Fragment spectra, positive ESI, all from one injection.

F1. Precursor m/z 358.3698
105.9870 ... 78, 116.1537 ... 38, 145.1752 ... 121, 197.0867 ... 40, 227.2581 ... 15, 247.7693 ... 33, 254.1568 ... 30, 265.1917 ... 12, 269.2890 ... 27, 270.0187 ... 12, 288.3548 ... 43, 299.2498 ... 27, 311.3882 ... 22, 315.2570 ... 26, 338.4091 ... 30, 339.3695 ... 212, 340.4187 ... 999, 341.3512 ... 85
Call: Tentative composition C22H48NO2+. RT 15.8 min.

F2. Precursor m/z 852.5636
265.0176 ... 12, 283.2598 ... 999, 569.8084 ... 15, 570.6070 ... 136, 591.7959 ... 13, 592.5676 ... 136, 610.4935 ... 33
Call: Tentative composition C43H83NO13P+. This scan alone may not settle the call. Some main peaks are unassigned, so the spectrum may be mixed. RT 15.9 min.

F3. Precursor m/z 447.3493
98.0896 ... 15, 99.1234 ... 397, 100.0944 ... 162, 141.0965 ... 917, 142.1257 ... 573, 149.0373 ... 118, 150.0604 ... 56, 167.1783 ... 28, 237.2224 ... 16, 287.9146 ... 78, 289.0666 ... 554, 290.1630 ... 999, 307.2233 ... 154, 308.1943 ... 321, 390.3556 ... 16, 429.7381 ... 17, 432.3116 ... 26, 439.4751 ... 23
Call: Tentative composition C28H47O4+. Some main peaks are unassigned, so the spectrum may be mixed. RT 15.9 min.

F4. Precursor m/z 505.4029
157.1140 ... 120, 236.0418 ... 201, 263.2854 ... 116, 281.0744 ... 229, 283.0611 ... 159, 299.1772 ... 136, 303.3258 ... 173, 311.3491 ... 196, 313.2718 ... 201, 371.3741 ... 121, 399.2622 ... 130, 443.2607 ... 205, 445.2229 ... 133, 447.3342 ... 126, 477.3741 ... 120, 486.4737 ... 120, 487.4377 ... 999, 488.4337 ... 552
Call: Tentative composition C30H53N2O4+. This scan alone may not settle the call. Some main peaks are unassigned, so the spectrum may be mixed. RT 15.9 min.

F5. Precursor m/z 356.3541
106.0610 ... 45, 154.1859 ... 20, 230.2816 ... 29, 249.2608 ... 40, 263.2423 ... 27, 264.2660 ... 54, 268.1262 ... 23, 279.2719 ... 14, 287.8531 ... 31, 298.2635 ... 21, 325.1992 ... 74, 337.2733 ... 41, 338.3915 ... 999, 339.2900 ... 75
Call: Ion formula C22H46NO2+; adduct and structure open. Some main peaks are unassigned, so the spectrum may be mixed. RT 15.9 min.

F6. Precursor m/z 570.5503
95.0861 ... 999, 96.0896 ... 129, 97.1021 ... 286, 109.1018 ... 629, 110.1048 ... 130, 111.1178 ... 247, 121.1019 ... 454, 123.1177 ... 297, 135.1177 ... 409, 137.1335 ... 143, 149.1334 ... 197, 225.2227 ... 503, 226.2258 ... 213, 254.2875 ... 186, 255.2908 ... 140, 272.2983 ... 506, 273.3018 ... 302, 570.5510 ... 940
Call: Small ions: 135.1177 C10H15+, 123.1177 C9H15+, 121.1019 C9H13+, 109.1018 C8H13+, 95.0861 C7H11+. No confident formula. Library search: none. RT 15.9 min.

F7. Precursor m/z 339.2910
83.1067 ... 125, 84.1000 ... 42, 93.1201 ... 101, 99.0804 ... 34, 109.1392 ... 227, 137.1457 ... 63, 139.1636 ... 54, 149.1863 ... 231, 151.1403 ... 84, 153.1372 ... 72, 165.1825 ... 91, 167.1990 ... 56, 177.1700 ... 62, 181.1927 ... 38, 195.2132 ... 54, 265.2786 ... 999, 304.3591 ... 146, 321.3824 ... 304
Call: Ion formula C21H39O3+; adduct and structure open. This scan alone may not settle the call. Some main peaks are unassigned, so the spectrum may be mixed. RT 15.9 min.

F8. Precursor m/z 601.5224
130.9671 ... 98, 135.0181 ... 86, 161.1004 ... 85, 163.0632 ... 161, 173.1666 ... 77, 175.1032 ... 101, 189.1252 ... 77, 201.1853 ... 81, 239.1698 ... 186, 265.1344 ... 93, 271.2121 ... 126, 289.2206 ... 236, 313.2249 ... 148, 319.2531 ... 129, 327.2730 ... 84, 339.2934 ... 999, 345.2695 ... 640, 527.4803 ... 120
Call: Tentative composition C39H69O4+. Some main peaks are unassigned, so the spectrum may be mixed. RT 16.0 min.

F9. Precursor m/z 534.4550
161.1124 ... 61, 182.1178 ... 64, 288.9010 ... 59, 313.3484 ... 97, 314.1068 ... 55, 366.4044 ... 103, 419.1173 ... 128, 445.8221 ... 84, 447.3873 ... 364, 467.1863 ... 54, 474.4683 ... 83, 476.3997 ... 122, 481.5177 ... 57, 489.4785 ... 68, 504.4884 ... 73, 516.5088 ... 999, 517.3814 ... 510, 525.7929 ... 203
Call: Tentative composition C33H60NO4+. Some main peaks are unassigned, so the spectrum may be mixed. RT 16.0 min.

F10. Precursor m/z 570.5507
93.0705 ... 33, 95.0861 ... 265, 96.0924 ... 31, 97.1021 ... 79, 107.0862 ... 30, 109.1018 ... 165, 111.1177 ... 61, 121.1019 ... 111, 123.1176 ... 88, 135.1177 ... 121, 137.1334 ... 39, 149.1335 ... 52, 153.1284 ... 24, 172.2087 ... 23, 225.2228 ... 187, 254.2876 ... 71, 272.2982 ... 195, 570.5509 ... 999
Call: Small ions: 135.1177 C10H15+, 123.1176 C9H15+, 121.1019 C9H13+, 109.1018 C8H13+, 95.0861 C7H11+. No confident formula. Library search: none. RT 16.0 min.

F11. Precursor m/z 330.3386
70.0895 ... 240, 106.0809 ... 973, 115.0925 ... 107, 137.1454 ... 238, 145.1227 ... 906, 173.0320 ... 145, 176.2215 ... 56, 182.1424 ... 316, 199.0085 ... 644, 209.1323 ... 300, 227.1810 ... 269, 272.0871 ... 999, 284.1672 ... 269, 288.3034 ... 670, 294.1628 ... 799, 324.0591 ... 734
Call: Ion formula C20H44NO2+; adduct and structure open. Some main peaks are unassigned, so the spectrum may be mixed. RT 16.1 min.

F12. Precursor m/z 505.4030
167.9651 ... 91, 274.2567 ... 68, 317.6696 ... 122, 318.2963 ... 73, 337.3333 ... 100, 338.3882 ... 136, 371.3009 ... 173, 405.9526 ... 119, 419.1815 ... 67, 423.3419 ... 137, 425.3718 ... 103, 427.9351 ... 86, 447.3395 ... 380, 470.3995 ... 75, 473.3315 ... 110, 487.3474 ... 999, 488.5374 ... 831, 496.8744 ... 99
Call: Tentative composition C30H53N2O4+. This scan alone may not settle the call. Some main peaks are unassigned, so the spectrum may be mixed. RT 16.1 min.

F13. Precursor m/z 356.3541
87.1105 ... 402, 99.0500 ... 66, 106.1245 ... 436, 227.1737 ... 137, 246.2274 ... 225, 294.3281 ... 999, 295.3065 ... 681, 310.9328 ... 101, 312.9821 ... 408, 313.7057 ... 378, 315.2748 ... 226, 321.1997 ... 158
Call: Ion formula C22H46NO2+; adduct and structure open. Some main peaks are unassigned, so the spectrum may be mixed. RT 16.1 min.

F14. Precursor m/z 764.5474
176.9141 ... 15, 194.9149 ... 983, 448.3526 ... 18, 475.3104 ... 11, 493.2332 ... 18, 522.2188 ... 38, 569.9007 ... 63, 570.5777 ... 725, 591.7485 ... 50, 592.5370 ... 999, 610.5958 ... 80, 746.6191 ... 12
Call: Tentative composition C40H79NO10P+. Confidence 0.79. RT 16.1 min.

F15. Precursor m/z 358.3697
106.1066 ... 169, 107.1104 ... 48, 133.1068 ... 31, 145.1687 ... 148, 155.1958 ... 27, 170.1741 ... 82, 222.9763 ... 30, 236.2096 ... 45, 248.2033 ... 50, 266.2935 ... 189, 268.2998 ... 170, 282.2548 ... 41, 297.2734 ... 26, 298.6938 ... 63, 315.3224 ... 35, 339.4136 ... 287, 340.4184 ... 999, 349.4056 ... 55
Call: Tentative composition C22H48NO2+. RT 16.2 min.

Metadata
Species: Homo sapiens
Mass spectrometer: LTQ Orbitrap Velos
Study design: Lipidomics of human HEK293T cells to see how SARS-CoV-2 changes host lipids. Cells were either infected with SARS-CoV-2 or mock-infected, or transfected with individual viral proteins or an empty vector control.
Strain: HEK293T
Treatment: viral protein NSP7 plasmid
Material: cells
Time: 48 h
Dataset: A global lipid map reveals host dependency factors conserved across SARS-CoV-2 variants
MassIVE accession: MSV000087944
